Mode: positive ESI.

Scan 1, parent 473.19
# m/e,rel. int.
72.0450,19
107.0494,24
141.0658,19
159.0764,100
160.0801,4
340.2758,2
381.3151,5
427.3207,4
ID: Small ions: 159.0764 C6H11N2O3+, 141.0658 C6H9N2O2+, 107.0494 C7H7O+, 72.0450 C3H6NO+. No confident formula. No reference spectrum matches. Retention time: 7.3 min.

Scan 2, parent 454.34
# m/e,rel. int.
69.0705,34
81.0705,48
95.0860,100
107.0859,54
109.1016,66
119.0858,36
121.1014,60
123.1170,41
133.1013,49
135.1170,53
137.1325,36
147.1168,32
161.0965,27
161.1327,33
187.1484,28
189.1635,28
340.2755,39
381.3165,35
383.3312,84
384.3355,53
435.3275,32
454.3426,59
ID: Best ion formula, uncertain: C30H45O3+. The selected precursor is its M+1 isotope peak. Estimated probability 0.52. Retention time: 7.3 min.

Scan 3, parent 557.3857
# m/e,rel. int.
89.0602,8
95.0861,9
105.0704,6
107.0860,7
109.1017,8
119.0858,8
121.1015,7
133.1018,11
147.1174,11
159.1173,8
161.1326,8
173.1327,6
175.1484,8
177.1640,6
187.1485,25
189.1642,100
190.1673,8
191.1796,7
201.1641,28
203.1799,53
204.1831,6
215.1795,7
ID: Small ions: 173.1327 C13H17+, 161.1326 C12H17+, 159.1173 C12H15+, 119.0858 C9H11+, 109.1017 C8H13+, 107.0860 C8H11+, 105.0704 C8H9+, 95.0861 C7H11+, 89.0602 C4H9O2+. No confident formula. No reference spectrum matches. Retention time: 7.2 min.

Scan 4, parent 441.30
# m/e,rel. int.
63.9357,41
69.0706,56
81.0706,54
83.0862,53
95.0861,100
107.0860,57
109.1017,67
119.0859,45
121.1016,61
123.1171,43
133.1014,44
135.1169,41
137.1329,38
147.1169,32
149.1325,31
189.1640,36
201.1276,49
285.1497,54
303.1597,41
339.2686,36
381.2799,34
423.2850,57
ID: Small ions: 149.1325 C11H17+, 137.1329 C10H17+, 119.0859 C9H11+, 109.1017 C8H13+, 107.0860 C8H11+, 95.0861 C7H11+, 83.0862 C6H11+, 81.0706 C6H9+, 69.0706 C5H9+. No confident formula. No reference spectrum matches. Retention time: 7.2 min.

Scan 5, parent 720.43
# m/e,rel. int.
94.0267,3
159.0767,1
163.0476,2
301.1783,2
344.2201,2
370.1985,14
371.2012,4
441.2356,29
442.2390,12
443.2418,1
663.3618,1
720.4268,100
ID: [M+Na]+ of C40H60N2O8; a weak lead is Antioxidant 697, CC(C)(C)c1cc(CCC(=O)OCCNC(=O)C(=O)NCCOC(=O)CCc2cc(C(C)(C)C)c(O)c(C(C)(C)C)c2)cc(C(C)(C)C)c1O or something close to it. The selected precursor is its M+1 isotope peak. Estimated probability 0.58. Retention time: 7.3 min.

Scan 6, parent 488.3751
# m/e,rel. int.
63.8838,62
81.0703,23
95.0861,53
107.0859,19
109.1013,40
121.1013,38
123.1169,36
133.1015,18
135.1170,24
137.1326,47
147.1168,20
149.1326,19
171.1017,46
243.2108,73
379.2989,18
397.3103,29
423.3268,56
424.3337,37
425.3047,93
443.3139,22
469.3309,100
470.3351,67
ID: Small ions: 149.1326 C11H17+, 137.1326 C10H17+, 109.1013 C8H13+, 107.0859 C8H11+, 95.0861 C7H11+, 81.0703 C6H9+. No confident formula. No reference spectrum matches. Retention time: 7.2 min.

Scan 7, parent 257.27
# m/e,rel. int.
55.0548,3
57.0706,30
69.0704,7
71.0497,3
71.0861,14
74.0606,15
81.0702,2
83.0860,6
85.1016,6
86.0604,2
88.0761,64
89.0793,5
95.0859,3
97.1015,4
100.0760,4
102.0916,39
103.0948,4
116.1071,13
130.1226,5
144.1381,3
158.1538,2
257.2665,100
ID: Small ions: 57.0706 C4H9+. No confident formula. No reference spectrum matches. Retention time: 7.2 min.

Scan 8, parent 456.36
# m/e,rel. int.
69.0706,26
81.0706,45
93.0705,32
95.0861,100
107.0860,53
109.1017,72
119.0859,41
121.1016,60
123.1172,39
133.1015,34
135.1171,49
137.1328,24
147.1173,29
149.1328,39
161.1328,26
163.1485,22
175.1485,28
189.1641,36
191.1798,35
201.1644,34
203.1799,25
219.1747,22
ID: Small ions: 163.1485 C12H19+, 161.1328 C12H17+, 149.1328 C11H17+, 137.1328 C10H17+, 119.0859 C9H11+, 109.1017 C8H13+, 107.0860 C8H11+, 95.0861 C7H11+, 93.0705 C7H9+, 81.0706 C6H9+, 69.0706 C5H9+. No confident formula. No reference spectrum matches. Retention time: 7.2 min.

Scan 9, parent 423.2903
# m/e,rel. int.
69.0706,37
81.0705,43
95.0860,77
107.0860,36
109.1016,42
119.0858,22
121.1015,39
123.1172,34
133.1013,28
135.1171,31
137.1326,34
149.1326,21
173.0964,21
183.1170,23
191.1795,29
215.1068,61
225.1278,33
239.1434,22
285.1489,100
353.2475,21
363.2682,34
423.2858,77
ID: Small ions: 149.1326 C11H17+, 137.1326 C10H17+, 119.0858 C9H11+, 109.1016 C8H13+, 107.0860 C8H11+, 95.0860 C7H11+, 81.0705 C6H9+, 69.0706 C5H9+. No confident formula. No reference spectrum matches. Retention time: 7.2 min.

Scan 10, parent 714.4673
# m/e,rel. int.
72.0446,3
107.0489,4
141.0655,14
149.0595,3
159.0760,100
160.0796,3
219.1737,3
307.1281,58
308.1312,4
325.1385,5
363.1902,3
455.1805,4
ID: Small ions: 159.0760 C6H11N2O3+, 141.0655 C6H9N2O2+. No confident formula. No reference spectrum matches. Retention time: 7.3 min.

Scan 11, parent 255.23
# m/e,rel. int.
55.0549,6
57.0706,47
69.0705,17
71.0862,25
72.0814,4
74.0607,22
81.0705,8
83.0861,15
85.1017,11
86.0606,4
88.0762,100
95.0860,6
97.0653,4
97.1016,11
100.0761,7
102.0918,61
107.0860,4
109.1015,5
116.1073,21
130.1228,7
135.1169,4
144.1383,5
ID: Small ions: 55.0549 C4H7+. No confident formula. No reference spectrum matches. Retention time: 7.2 min.

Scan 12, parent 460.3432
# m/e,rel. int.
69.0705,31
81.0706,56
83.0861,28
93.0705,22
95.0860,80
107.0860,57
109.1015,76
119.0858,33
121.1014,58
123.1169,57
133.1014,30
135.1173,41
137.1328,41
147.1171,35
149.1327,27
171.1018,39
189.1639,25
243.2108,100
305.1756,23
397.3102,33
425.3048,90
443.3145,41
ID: Small ions: 171.1018 C9H15O3+, 149.1327 C11H17+, 137.1328 C10H17+, 119.0858 C9H11+, 109.1015 C8H13+, 107.0860 C8H11+, 95.0860 C7H11+, 93.0705 C7H9+, 83.0861 C6H11+, 81.0706 C6H9+, 69.0705 C5H9+. No confident formula. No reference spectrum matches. Retention time: 7.2 min.

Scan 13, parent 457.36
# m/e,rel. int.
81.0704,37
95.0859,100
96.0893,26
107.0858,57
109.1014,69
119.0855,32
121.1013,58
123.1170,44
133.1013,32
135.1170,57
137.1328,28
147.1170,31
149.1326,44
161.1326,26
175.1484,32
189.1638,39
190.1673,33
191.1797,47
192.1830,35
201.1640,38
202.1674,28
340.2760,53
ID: Small ions: 161.1326 C12H17+, 149.1326 C11H17+, 137.1328 C10H17+, 119.0855 C9H11+, 109.1014 C8H13+, 107.0858 C8H11+, 95.0859 C7H11+, 81.0704 C6H9+. No confident formula. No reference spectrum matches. Retention time: 7.1 min.

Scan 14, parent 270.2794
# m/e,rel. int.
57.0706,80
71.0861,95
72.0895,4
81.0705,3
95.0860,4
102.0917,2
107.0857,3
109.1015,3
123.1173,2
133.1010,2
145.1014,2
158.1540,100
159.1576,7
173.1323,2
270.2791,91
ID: Small ions: 71.0861 C5H11+, 57.0706 C4H9+. No confident formula. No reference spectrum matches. Retention time: 7.3 min.

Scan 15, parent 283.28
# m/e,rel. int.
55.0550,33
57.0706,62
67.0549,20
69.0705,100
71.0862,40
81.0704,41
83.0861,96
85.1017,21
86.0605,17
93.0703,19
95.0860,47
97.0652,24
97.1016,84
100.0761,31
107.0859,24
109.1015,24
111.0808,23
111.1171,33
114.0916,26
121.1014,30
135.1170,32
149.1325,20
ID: Small ions: 83.0861 C6H11+, 81.0704 C6H9+, 71.0862 C5H11+, 69.0705 C5H9+, 67.0549 C5H7+, 57.0706 C4H9+, 55.0550 C4H7+. No confident formula. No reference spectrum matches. Retention time: 7.3 min.

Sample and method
Organism: Euphorbiaceae
MS platform: Q-Exactive Plus
Preparation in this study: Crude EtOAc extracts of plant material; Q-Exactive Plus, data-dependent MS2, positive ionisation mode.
Sample metadata: material: plant crude extract; setting: New Caledonia; extract: ethyl acetate; method: Q-Exactive Plus, ddMS2, positive mode
Title: New Caledonian Euphorbiaceae part1
Tags: euphorbiaceae, new-caledonia
Repository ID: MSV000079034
